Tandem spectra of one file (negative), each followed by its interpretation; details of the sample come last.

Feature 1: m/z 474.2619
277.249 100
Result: Tentative composition C23H41NO7P-. This scan alone may not settle the call. RT = 73.7 min CE 35.

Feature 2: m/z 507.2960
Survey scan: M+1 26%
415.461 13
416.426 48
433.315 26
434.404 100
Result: Tentative composition C28H43O8-. This scan alone may not settle the call. Much of the strong signal is not assigned to this ion. RT = 73.4 min CE 35.

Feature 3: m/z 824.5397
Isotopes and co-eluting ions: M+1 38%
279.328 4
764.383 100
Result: Tentative composition C45H79NO10P-. This scan alone may not settle the call. Much of the strong signal is not assigned to this ion. RT = 73.9 min CE 35.

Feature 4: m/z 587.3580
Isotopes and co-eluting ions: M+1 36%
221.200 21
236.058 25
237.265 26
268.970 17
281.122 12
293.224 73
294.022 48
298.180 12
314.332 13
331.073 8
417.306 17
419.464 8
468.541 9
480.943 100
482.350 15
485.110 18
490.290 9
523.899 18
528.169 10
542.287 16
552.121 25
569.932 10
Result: Tentative composition C34H51O8-. This scan alone may not settle the call. Much of the strong signal is not assigned to this ion. RT = 74.1 min CE 35.

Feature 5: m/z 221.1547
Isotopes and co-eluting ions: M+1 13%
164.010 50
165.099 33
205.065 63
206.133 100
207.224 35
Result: Tentative composition C14H21O2-. This scan alone may not settle the call. Much of the strong signal is not assigned to this ion. RT = 74.1 min CE 35.

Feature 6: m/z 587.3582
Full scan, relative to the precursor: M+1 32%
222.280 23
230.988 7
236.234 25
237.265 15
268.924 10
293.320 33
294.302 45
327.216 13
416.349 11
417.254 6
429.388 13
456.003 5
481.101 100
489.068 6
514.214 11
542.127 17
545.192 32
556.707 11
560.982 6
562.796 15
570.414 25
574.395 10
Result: Tentative composition C34H51O8-. This scan alone may not settle the call. Much of the strong signal is not assigned to this ion. RT = 74.1 min CE 35.

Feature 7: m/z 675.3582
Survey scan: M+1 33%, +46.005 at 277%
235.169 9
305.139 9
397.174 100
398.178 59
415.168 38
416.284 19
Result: Candidate ion formulas, none certain: C27H56N4O13P- 0.21. RT = 73.4 min CE 35.

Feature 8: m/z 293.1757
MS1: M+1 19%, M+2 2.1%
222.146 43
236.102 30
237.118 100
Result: Tentative composition C17H25O4-. Much of the strong signal is not assigned to this ion. RT = 73.9 min CE 35.

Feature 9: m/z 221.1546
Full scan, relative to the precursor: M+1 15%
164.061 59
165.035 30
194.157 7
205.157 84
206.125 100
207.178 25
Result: Tentative composition C14H21O2-. Much of the strong signal is not assigned to this ion. RT = 74.0 min CE 35.

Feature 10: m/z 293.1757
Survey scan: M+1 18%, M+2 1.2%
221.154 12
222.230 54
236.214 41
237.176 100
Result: Tentative composition C17H25O4-. This scan alone may not settle the call. Much of the strong signal is not assigned to this ion. RT = 74.0 min CE 35.

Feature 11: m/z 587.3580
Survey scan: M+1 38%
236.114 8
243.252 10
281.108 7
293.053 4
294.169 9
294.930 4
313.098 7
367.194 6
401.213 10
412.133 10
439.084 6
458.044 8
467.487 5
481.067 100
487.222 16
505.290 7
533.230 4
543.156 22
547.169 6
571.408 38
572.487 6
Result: Tentative composition C34H51O8-. Much of the strong signal is not assigned to this ion. RT = 74.2 min CE 35.

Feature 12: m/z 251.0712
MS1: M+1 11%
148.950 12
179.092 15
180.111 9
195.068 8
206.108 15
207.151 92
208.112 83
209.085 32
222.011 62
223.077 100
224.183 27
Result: Tentative composition C16H11O3-. RT = 73.9 min CE 35.

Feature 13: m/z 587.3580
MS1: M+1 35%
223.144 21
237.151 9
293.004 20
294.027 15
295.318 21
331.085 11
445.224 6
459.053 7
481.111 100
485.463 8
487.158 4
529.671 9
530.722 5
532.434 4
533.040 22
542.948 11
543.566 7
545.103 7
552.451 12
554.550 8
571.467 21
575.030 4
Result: Tentative composition C34H51O8-. This scan alone may not settle the call. Much of the strong signal is not assigned to this ion. RT = 74.2 min CE 35.

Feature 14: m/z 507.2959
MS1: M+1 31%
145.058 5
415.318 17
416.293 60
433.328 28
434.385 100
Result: Tentative composition C28H43O8-. This scan alone may not settle the call. Much of the strong signal is not assigned to this ion. RT = 73.2 min CE 35.

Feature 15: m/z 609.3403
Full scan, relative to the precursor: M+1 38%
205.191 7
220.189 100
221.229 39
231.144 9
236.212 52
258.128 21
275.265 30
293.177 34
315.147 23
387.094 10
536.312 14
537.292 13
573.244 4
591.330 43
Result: Tentative composition C34H50NaO8-. This ion alone may not settle the call. RT = 74.1 min CE 35.

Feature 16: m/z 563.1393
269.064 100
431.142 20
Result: Tentative composition C26H27O14-. This scan alone may not settle the call. Much of the strong signal is not assigned to this ion. The spectrum may be mixed. RT = 73.8 min CE 35.

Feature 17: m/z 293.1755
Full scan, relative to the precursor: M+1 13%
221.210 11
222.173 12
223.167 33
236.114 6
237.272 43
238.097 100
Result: Tentative composition C17H25O4-. This scan alone may not settle the call. Much of the strong signal is not assigned to this ion. RT = 74.2 min CE 35.

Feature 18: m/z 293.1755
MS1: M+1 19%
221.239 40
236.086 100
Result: Tentative composition C17H25O4-. This scan alone may not settle the call. Much of the strong signal is not assigned to this ion. RT = 73.9 min CE 35.

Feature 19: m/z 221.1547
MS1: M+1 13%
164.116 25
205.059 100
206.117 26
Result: Tentative composition C14H21O2-. This scan alone may not settle the call. Much of the strong signal is not assigned to this ion. RT = 74.0 min CE 35.

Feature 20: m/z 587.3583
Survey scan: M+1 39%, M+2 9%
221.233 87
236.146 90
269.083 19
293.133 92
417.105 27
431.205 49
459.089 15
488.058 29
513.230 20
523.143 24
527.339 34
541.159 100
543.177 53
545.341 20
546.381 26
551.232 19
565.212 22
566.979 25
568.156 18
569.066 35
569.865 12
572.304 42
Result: Tentative composition C34H51O8-. Much of the strong signal is not assigned to this ion. RT = 74.0 min CE 35.

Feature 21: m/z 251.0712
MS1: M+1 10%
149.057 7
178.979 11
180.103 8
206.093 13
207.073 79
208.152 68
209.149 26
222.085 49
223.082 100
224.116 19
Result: Tentative composition C16H11O3-. This scan alone may not settle the call. RT = 73.8 min CE 35.

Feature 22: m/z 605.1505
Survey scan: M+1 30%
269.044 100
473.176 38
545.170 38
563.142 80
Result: Tentative composition C28H29O15-. This scan alone may not settle the call. RT = 74.2 min CE 35.

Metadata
Listed for the study as a whole: Petroselinum crispum, blank sample
Acquired on: LTQ-FT (Thermo Fisher Scientific)
This injection: treatment: greenhouse grown; organism: Petroselinum crispum; tissue: shoot; cultivar: Paramount
Project: LC-MS analysis of parsley
